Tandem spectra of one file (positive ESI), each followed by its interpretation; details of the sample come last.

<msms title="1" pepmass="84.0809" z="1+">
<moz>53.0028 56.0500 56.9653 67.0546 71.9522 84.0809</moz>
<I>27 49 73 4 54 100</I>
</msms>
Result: Losses from the precursor: C2H4 to 56.0500. Main product ions: 67.0546 C5H7+, 56.0500 C3H6N+. Ion formula C5H10N+; adduct and structure open. Possibly formed in the source. It comes off at 13 s.

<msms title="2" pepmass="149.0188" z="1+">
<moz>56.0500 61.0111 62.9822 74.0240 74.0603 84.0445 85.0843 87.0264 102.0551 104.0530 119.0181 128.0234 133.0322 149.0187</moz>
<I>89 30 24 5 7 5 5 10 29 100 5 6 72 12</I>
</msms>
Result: By mass alone: 74.0240 C2H4NO2+. It comes off at 22 s.

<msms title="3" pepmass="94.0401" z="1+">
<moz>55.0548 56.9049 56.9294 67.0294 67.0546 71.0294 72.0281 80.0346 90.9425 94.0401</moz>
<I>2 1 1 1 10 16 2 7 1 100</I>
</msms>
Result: By mass alone: 67.0294 C3H3N2+, 55.0548 C4H7+. It comes off at 11 s.

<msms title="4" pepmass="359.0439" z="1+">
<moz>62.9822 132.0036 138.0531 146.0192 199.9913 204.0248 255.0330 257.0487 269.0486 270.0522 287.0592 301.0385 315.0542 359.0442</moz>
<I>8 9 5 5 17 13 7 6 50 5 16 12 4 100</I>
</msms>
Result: Ranked ion formulas (unconfirmed): C15H11N4O5S+ 0.08. It comes off at 16 s.

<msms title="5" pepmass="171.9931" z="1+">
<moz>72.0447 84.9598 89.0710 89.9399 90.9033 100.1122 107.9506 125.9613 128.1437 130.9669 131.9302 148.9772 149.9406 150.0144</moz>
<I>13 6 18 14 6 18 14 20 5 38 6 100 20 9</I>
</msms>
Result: Reads as inorganic or metal-containing ion. Estimated probability 0.80. It comes off at 13 s.

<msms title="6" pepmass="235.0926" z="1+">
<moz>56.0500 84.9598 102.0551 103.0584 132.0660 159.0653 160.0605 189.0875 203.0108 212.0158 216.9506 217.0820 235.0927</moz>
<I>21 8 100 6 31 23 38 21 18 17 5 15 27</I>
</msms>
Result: Losses from the precursor: H2O to 217.0820, CH2O2 to 189.0875, C2H5NO2 to 160.0605. Fragments: 160.0605 C6H10NO4+, 132.0660 C5H10NO3+, 102.0551 C4H8NO2+. Tentatively Ethylenediaminetriacetic acid, O=C(O)CNCCN(CC(=O)O)CC(=O)O (C8H14N2O6, [M+H]+). Class: Carboxylic acids and derivatives. Estimated probability 0.68. It comes off at 30 s.
Candidates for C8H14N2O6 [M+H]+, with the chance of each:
- Ethylenediaminetriacetic acid, O=C(O)CNCCN(CC(=O)O)CC(=O)O 0.68
- none of these 0.32

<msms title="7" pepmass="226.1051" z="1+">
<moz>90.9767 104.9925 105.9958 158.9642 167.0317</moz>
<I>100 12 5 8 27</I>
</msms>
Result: Losses from the precursor: C3H9N to 167.0317. Ion formula probably C9H17NNaO4+. Much of the strong signal is not assigned to this ion. It comes off at 19 s.

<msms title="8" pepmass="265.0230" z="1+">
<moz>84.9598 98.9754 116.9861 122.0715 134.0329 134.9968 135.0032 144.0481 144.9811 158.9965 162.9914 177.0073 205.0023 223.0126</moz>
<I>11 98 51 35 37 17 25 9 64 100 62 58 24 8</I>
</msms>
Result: Reads as calcium adduct ion (CaC7H13O8+). Estimated probability 0.92. It comes off at 23 s.

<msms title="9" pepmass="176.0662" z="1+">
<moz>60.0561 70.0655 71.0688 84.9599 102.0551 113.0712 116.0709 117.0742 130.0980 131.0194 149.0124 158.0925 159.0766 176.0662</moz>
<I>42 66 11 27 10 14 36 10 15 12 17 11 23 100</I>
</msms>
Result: By mass alone: 113.0712 C5H9N2O+, 102.0551 C4H8NO2+. It comes off at 22 s.

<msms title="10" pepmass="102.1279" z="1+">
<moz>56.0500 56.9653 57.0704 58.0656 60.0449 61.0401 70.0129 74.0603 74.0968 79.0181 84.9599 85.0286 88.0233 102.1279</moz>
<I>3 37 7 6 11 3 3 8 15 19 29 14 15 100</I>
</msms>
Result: Losses from the precursor: C2H4 to 74.0968, C2H7N to 57.0704. Assigned ions: 74.0968 C4H12N+, 58.0656 C3H8N+, 57.0704 C4H9+. Ion formula probably C6H16N+. It comes off at 11 s.

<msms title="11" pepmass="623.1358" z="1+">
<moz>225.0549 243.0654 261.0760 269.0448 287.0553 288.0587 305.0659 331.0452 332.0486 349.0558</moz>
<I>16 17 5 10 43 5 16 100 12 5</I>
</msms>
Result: Ranked ion formulas (unconfirmed): C29H28NaO14+ 0.09. It comes off at 28 s.

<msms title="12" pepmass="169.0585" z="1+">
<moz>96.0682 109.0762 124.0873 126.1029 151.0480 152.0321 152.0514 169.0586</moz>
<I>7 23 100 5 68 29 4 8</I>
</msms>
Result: Losses from the precursor: NH3 to 152.0321, H2O to 151.0480. Ion formula C5H10N2NaO3+; adduct and structure open. Much of the strong signal is not assigned to this ion. It comes off at 16 s.

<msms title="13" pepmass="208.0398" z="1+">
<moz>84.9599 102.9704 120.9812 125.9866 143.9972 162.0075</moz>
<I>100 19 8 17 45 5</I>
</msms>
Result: Reads as calcium adduct ion (CaC7H10N3O2+). Estimated probability 0.80. It comes off at 12 s.

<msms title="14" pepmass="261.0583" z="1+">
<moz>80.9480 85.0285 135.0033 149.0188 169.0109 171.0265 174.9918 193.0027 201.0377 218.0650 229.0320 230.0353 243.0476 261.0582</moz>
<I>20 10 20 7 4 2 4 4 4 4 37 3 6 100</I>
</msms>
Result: Losses from the precursor: H2O to 243.0476, CH4O to 229.0320. Main product ions: 229.0320 C7H10NaO7+, 85.0285 C4H5O2+. Ion C8H14NaO8+, likely [M+Na]+ of C8H14O8; structure open. It comes off at 23 s.

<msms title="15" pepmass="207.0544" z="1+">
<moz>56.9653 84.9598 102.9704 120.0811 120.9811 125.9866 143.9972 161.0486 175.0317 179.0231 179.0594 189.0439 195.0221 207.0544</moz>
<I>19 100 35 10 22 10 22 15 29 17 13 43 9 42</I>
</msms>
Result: Reads as calcium adduct ion (CaC6H15O5+). Estimated probability 0.75. It comes off at 28 s.

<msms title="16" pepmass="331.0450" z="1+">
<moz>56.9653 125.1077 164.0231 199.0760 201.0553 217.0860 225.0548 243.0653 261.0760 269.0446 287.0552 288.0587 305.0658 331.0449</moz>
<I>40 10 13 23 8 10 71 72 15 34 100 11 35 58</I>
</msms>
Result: Losses from the precursor: CO2 to 287.0552. By mass alone: 125.1077 C7H13N2+. It comes off at 25 s.

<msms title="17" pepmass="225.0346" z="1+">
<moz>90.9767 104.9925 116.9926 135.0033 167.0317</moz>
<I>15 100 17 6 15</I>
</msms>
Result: Ranked ion formulas (unconfirmed): C7H14O4PS+ 0.25. It comes off at 19 s.

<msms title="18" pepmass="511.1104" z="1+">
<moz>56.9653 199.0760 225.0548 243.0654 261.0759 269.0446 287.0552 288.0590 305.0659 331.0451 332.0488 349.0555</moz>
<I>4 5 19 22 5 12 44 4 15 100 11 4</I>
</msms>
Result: Ranked ion formulas (unconfirmed): C23H19N4O10+ 0.08. It comes off at 27 s.

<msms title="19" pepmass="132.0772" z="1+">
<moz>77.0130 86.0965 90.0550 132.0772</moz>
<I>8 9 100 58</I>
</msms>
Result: Likely Creatine, CN(CC(=O)O)C(=N)N (C4H9N3O2, [M+H]+). Class: Carboxylic acids and derivatives. Estimated probability 0.88. It comes off at 18 s.
Candidates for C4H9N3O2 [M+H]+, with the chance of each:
- Creatine, CN(CC(=O)O)C(=N)N 0.88
- none of these 0.12

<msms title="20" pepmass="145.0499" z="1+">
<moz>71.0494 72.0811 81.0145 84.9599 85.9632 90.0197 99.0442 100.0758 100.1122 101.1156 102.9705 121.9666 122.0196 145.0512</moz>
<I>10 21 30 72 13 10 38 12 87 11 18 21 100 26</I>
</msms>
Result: Losses from the precursor: CH2O2 to 99.0442. Ion formula probably C6H9O4+. This scan alone may not settle the call. Much of the strong signal is not assigned to this ion. It comes off at 11 s.

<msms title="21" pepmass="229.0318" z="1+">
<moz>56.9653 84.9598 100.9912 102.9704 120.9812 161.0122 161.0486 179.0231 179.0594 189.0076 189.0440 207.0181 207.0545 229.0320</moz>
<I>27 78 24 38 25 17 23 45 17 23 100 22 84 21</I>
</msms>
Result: Unknown. It comes off at 25 s.

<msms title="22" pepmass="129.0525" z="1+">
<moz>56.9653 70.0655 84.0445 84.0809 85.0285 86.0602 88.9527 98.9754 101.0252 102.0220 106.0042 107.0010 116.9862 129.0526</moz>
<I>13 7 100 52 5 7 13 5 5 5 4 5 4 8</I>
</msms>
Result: By mass alone: 85.0285 C4H5O2+, 84.0445 C4H6NO+. Often a marker: 84.0445 (glutamate or glutamine fragment); isomers are possible. It comes off at 23 s.

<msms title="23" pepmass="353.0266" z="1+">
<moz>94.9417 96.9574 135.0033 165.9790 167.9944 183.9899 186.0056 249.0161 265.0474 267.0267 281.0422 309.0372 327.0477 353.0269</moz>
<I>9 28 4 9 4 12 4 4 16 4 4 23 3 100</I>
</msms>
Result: Reads as calcium adduct ion (CaC10H14N2O8Na+). Estimated probability 0.81. It comes off at 24 s.

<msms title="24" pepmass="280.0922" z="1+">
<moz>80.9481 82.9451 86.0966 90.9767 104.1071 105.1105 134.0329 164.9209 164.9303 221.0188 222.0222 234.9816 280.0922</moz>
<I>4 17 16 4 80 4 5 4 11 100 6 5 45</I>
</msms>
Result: Losses from the precursor: C3H9N to 221.0188. Main product ions: 221.0188 C5H11NaO6P+, 104.1071 C5H14NO+, 86.0966 C5H12N+. Likely Glycero-3-phosphocholine, C[N+](C)(C)CCOP(=O)([O-])OCC(O)CO (C8H20NO6P, [M+Na]+). Class: Glycerophospholipids. Estimated probability 0.85. It comes off at 20 s.
Candidates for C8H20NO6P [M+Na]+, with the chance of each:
- Glycero-3-phosphocholine, C[N+](C)(C)CCOP(=O)([O-])OCC(O)CO 0.85
- beta-glycerylphosphocholine, C[N+](C)(C)CCOP(=O)([O-])OC(CO)CO 0.03
- none of these 0.12

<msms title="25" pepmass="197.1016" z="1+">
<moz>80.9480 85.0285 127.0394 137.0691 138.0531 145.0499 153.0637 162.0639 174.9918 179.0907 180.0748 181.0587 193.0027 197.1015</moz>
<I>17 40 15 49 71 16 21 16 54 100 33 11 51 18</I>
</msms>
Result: Losses from the precursor: NH3 to 180.0748, H2O to 179.0907, H2O + NH3 to 162.0639. It comes off at 22 s.

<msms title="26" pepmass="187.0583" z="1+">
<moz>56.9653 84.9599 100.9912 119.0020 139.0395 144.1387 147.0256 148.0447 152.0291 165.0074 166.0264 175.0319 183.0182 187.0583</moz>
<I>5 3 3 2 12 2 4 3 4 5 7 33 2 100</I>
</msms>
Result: No confident match or formula. It comes off at 20 s.

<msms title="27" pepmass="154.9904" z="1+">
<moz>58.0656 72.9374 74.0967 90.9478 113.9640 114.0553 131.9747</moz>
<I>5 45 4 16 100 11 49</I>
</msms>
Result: Reads as inorganic or metal-containing ion. Estimated probability 0.80. It comes off at 12 s.

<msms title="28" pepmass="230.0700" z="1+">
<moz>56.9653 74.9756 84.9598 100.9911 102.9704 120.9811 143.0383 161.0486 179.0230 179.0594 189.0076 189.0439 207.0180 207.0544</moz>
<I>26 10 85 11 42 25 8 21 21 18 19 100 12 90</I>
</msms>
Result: Reads as calcium adduct ion (CaC8H16NO4+). Estimated probability 0.73. It comes off at 29 s.

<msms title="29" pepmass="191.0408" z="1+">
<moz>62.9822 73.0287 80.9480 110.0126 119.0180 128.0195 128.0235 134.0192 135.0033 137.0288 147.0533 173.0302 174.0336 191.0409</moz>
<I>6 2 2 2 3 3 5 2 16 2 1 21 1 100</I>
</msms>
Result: Losses from the precursor: H2O to 173.0302. It comes off at 19 s.

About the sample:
Species: Mus musculus
MS platform: Q Exactive
Time: 10 weeks
Material: blood plasma
Project: 2018 Mouse intermittent hypoxia (IH) - Blood plasma
Repository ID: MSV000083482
